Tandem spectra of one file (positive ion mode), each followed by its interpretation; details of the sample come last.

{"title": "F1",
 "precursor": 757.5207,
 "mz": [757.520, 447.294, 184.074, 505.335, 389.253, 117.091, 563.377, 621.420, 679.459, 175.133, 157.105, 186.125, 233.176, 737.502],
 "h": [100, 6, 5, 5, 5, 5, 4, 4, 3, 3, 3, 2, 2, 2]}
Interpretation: Best ion formula, uncertain: C42H75N2NaO6P+. This ion alone may not settle the call. Eluted at 565 s.
Peak assignments: 117.091: C6H13O2+; 175.133: C9H19O3+; 186.125: C11H17NNa+; 757.520: C42H75N2NaO6P+ (precursor)

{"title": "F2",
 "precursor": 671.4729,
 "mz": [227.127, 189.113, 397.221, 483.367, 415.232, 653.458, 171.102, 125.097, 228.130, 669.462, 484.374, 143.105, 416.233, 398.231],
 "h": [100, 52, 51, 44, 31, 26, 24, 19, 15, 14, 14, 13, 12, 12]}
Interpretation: Best ion formula, uncertain: C37H67O10+. Eluted at 544 s.
Peak assignments: 125.097: C8H13O+; 143.105: C8H15O2+; 171.102: C9H15O3+; 189.113: C9H17O4+; 227.127: C12H19O4+; 397.221: C21H33O7+; 415.232: C21H35O8+; 483.367: C28H51O6+; 653.458: C37H65O9+ (loss of H2O)

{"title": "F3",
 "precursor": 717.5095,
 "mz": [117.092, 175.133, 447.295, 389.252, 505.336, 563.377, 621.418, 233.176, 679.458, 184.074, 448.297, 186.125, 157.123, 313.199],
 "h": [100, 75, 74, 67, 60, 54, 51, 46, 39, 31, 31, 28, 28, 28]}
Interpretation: Tentative formulas, best first: C39H74O9P+ (score 0.31, explains 95%); C46H69O6+ (score 0.10, explains 95%). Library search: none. Eluted at 554 s.

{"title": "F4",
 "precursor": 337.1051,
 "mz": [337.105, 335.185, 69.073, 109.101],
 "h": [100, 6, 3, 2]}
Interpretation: Best ion formula, uncertain: C18H18NaO5+. This scan alone may not settle the call. Eluted at 579 s.

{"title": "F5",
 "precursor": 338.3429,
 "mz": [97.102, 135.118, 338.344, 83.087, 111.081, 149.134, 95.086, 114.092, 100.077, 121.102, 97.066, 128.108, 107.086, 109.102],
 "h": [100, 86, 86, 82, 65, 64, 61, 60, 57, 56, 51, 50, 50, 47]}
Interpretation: Likely formula C22H43NO ([M+H]+, ion C22H44NO+). Likely class: Fatty Acyls. Eluted at 553 s.
Peak assignments: 83.087: C6H11+; 95.086: C7H11+; 97.066: C6H9O+; 97.102: C7H13+; 100.077: C5H10NO+; 107.086: C8H11+; 109.102: C8H13+; 111.081: C7H11O+; 114.092: C6H12NO+; 121.102: C9H13+; 128.108: C7H14NO+; 135.118: C10H15+; 149.134: C11H17+; 338.344: C22H44NO+ (precursor)

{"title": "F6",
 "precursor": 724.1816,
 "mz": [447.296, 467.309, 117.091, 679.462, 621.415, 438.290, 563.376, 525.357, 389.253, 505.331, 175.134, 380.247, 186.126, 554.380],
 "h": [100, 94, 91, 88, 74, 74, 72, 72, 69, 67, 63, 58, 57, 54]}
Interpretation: Formula: undetermined. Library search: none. Eluted at 580 s.

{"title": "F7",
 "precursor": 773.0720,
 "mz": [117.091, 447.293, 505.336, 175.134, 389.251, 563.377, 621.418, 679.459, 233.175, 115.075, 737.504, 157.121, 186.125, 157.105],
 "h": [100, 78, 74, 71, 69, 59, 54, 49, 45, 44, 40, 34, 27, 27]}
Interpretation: Formula: undetermined. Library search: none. Eluted at 580 s.

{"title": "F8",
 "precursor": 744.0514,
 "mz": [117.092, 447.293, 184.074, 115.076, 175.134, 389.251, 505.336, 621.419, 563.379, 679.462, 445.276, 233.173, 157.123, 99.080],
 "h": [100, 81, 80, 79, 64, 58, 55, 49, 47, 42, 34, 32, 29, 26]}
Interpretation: Formula: undetermined. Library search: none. Eluted at 570 s.

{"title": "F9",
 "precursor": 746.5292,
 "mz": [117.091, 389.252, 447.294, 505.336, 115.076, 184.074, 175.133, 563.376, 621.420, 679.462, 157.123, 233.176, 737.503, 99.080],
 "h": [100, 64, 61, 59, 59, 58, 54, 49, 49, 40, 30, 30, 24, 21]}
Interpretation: Tentative formulas, best first: C40H77NO9P+ (score 0.16, explains 92%). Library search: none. Eluted at 570 s.

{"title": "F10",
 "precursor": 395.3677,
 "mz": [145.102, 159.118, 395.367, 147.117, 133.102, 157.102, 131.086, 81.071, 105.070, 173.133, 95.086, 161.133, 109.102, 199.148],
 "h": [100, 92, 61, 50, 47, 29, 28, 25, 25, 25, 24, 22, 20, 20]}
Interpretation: Best ion formula, uncertain: C29H47+. Likely class: Steroids and steroid derivatives. Eluted at 557 s.
Chance of each structure: 19% Ikshusterol, CCC(CCC(C)C1CCC2C3C(O)C=C4CC(O)CCC4(C)C3CCC12C)C(C)C as [M+H-2H2O]+; 4% Stigmast-4-ene-3,6-diol, CCC(CCC(C)C1CCC2C3CC(O)C4=CC(O)CCC4(C)C3CCC12C)C(C)C as [M+H-2H2O]+; 4% CCC(CCC(C)C1CCC2C3C=CC4=CC=CCC4(C)C3CCC12C)C(C)C as [M+H]+; 73% other
Peak assignments: 81.071: C6H9+; 95.086: C7H11+; 105.070: C8H9+; 109.102: C8H13+; 131.086: C10H11+; 133.102: C10H13+; 145.102: C11H13+; 147.117: C11H15+; 157.102: C12H13+; 159.118: C12H15+; 161.133: C12H17+; 173.133: C13H17+; 199.148: C15H19+; 395.367: C29H47+ (precursor)

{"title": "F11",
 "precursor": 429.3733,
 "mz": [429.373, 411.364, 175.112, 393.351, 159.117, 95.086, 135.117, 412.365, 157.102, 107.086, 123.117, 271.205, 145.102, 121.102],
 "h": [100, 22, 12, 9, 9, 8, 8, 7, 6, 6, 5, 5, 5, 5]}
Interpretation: [M+H]+ of C29H48O2; a weak lead is CCC(CCC(C)C1CCC2C3C(=O)C=C4CC(O)CCC4(C)C3CCC12C)C(C)C or something close to it. Likely class: Steroids and steroid derivatives. Eluted at 565 s.
Chance of each structure for C29H48O2 [M+H]+: 24% CCC(CCC(C)C1CCC2C3C(=O)C=C4CC(O)CCC4(C)C3CCC12C)C(C)C; 10% 6alpha-hydroxystigmast-4-en-3-one, CCC(CCC(C)C1CCC2C3CC(O)C4=CC(=O)CCC4(C)C3CCC12C)C(C)C; 5% CCC(CCC(C)C1CCC2C3C(C=O)=C4CC(O)CCC4(C)C3CCC12C)C(C)C; 61% other
Peak assignments: 95.086: C7H11+; 107.086: C8H11+; 121.102: C9H13+; 123.117: C9H15+; 135.117: C10H15+; 145.102: C11H13+; 157.102: C12H13+; 159.117: C12H15+; 175.112: C12H15O+; 271.205: C19H27O+; 393.351: C29H45+ (loss of 2 H2O); 411.364: C29H47O+ (loss of H2O); 429.373: C29H49O2+ (precursor)

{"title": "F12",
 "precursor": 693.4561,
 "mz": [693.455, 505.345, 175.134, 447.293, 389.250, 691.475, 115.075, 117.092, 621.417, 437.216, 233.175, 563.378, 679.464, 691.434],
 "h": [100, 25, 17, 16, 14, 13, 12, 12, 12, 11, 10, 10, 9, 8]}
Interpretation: Best ion formula, uncertain: C37H66NaO10+. This scan alone may not settle the call. Eluted at 544 s.
Peak assignments: 115.075: C6H11O2+; 117.092: C6H13O2+; 175.134: C9H19O3+; 233.175: C12H25O4+; 437.216: C21H34NaO8+; 693.455: C37H66NaO10+ (precursor)

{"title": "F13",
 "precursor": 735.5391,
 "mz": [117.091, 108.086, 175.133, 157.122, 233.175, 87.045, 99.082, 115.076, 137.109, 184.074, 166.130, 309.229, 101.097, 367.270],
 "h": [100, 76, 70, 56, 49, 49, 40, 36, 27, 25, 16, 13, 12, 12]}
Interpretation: Best ion formula, uncertain: C42H76N2O6P+. This scan alone may not settle the call. Eluted at 568 s.
Peak assignments: 87.045: C4H7O2+; 99.082: C6H11O+; 101.097: C6H13O+; 115.076: C6H11O2+; 117.091: C6H13O2+; 157.122: C9H17O2+; 175.133: C9H19O3+; 367.270: C17H40N2O4P+

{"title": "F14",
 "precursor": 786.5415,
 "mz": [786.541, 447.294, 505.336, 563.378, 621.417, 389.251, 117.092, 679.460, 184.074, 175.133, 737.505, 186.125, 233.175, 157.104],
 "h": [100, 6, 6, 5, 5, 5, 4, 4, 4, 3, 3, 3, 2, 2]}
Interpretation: Best ion formula, uncertain: C44H78NNaO7P+. This ion alone may not settle the call. Eluted at 580 s.

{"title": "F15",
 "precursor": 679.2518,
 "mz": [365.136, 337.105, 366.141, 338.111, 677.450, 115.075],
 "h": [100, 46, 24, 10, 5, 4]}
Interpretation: Tentative formulas, best first: C40H39O10+ (score 0.19, explains 84%). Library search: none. Eluted at 549 s.

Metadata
Organism: Homo sapiens
MS platform: maXis
Preparation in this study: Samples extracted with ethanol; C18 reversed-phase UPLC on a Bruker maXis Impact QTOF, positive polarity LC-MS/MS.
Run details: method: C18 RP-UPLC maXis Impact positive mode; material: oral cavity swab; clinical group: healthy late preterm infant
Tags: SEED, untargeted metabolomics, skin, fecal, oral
